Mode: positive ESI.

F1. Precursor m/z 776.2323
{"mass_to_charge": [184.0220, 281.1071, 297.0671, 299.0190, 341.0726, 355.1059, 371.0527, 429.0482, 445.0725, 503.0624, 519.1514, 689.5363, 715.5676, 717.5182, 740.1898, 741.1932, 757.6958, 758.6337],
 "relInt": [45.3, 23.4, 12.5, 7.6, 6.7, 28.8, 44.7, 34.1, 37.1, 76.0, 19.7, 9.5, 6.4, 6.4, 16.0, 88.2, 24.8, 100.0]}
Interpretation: Likely siloxane background ion. A better scan would help confirm this. Estimated probability 0.93. Elutes at 14.3 min.

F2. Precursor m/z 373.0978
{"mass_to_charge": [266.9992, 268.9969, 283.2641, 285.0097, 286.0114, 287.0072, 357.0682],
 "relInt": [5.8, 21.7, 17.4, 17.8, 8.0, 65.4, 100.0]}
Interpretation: Candidate ion formulas, none certain: C13H17N4O9+ (28% of fragment height). Elutes at 8.9 min.

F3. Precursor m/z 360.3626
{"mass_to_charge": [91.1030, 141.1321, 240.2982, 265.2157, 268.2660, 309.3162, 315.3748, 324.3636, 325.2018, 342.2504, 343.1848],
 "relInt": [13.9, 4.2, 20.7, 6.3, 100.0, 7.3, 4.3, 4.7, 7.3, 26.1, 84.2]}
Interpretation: Ion formula probably C25H46N+. A better scan would help confirm this. Elutes at 9.7 min.

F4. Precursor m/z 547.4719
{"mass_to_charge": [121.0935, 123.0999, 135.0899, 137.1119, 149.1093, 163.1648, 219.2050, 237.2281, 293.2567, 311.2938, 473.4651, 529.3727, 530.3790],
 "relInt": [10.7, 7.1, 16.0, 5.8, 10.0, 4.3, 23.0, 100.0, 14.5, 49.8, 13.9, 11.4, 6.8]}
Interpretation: Ion formula probably C35H63O4+. Much of the strong signal is not assigned to this ion. Elutes at 25.0 min.

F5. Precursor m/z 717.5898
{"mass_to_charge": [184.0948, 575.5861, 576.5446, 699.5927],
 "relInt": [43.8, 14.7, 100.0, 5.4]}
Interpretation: Ion formula probably C40H82N2O6P+. A better scan would help confirm this. Elutes at 19.6 min.

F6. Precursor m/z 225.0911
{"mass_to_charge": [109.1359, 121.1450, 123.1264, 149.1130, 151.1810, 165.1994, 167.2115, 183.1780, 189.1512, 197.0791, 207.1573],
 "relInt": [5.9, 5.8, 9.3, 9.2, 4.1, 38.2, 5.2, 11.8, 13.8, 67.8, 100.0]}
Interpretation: Ion formula C15H13O2+; adduct and structure open. A better scan would help confirm this. Much of the strong signal is not assigned to this ion. Elutes at 4.5 min.

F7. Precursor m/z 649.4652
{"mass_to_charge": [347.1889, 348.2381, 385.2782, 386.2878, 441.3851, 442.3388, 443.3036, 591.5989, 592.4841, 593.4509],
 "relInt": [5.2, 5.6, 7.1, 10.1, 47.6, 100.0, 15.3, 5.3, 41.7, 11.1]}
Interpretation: Ion formula probably C42H64O3P+. What was isolated is the M+2 isotope of that ion. Elutes at 24.9 min.

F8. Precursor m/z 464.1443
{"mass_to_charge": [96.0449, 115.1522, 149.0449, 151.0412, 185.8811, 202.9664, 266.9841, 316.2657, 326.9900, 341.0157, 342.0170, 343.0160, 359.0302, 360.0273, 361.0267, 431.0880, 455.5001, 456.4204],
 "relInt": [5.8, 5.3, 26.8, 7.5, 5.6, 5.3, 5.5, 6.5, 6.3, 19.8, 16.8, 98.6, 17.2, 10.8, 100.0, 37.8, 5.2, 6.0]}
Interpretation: Fragments with one fitting formula: 149.0449 C5H9O5+, 96.0449 C5H6NO+. Elutes at 16.6 min.

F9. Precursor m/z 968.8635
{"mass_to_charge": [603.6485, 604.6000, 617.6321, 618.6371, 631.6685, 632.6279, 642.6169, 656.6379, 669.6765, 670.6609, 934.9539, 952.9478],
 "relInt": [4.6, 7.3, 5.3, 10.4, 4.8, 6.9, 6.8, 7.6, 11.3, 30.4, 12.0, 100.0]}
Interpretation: Ion formula probably C62H114NO6+. Much of the strong signal is not assigned to this ion. Elutes at 28.7 min.

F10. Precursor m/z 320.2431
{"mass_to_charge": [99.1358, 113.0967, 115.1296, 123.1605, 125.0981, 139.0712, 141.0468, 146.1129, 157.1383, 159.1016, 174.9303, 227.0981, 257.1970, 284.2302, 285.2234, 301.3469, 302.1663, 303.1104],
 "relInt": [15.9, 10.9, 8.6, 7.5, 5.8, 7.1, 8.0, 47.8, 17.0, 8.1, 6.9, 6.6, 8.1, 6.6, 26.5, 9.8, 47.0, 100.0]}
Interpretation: Ion formula probably C16H34NO5+. A better scan would help confirm this. Much of the strong signal is not assigned to this ion. Elutes at 3.1 min.

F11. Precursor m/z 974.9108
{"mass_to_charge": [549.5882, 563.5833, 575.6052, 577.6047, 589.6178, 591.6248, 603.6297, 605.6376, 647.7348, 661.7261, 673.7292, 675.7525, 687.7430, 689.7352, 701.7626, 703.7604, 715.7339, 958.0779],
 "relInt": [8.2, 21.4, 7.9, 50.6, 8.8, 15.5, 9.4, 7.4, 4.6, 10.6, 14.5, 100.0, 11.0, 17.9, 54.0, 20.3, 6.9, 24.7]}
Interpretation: Ion formula probably C62H120NO6+. Elutes at 30.7 min.

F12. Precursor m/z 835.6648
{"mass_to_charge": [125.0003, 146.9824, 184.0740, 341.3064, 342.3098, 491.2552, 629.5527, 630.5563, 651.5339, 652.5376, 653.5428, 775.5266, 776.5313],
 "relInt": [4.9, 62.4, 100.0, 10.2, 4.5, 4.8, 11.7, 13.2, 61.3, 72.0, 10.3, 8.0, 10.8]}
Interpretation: Likely the lipid SM 44:5;O2 (C49H91N2O6P, [M+H]+). Elutes at 22.0 min.

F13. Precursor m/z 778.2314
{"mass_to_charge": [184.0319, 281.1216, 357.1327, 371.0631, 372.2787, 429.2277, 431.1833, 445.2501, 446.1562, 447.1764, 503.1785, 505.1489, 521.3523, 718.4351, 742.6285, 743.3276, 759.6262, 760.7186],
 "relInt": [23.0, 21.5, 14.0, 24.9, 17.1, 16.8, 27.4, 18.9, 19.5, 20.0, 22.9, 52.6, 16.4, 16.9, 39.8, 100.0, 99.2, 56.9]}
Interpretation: Likely siloxane background ion. A better scan would help confirm this. Estimated probability 0.93. Elutes at 14.3 min.

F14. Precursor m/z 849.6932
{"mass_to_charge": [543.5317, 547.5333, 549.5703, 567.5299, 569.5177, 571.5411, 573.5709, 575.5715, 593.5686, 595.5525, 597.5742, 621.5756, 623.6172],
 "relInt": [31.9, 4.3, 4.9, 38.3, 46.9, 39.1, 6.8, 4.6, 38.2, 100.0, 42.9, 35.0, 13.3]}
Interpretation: Ion formula C53H94NaO6+; adduct and structure open. A better scan would help confirm this. Elutes at 27.1 min.

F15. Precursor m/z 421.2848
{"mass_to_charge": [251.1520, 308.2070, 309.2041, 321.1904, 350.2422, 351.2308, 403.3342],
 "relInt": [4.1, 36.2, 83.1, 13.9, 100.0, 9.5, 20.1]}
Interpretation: Ion formula C27H37N2O2+; adduct and structure open. A better scan would help confirm this. Much of the strong signal is not assigned to this ion. Elutes at 14.8 min.

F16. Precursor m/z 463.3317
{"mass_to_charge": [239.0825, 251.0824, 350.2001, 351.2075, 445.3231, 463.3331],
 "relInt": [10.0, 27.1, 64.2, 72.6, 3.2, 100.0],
 "annotation": ["C14H11N2O2+", "C15H11N2O2+", "C22H26N2O2+•", "C22H27N2O2+", "C30H41N2O+", "precursor"]}
Interpretation: Tentatively 1,4-bis(octylamino)anthracene-9,10-dione, CCCCCCCCNc1ccc(NCCCCCCCC)c2c1C(=O)c1ccccc1C2=O or a related isomer (C30H42N2O2, [M+H]+). Class: Anthracenes. Estimated probability 0.52. Elutes at 18.3 min.
Ranked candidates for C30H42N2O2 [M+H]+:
- 0.26 1,4-bis(octylamino)anthracene-9,10-dione, CCCCCCCCNc1ccc(NCCCCCCCC)c2c1C(=O)c1ccccc1C2=O
- 0.26 1,4-bis(2-ethylhexylamino)anthracene-9,10-dione, CCCCC(CC)CNc1ccc(NCC(CC)CCCC)c2c1C(=O)c1ccccc1C2=O
- 0.48 none of these

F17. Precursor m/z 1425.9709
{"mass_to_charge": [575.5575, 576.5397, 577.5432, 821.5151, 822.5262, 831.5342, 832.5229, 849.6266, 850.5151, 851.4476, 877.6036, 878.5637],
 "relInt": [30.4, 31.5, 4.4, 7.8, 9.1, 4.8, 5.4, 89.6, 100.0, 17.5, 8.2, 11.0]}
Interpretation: Ion formula probably C77H144NaO17P2+. A better scan would help confirm this. Much of the strong signal is not assigned to this ion. Elutes at 25.0 min.

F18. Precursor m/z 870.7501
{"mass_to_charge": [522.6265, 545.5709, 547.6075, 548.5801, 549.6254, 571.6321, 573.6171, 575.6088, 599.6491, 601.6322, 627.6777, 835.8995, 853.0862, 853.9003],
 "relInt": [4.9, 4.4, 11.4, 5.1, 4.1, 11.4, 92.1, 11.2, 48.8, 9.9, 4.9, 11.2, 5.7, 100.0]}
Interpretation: Ion formula C55H100NO6+; adduct and structure open. A better scan would help confirm this. Elutes at 26.9 min.

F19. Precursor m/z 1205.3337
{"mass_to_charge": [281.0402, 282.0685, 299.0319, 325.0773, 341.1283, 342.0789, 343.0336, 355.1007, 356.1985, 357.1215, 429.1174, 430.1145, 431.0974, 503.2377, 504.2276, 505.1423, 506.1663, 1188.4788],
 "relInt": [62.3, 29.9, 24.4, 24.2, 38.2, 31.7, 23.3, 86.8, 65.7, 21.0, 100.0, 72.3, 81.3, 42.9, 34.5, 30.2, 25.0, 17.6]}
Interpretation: Likely siloxane background ion. A better scan would help confirm this. Estimated probability 0.93. Elutes at 26.0 min.

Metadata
Source: Homo sapiens
Instrument: LTQ Orbitrap Velos
Sample: time: 72 h; method: lipidomics LC-MS/MS positive mode, LTQ Orbitrap Velos; treatment: Ebola virus infection; material: hepatocarcinoma cell line cells; extract: chloroform/methanol lipid phase (MPLEx)
Study: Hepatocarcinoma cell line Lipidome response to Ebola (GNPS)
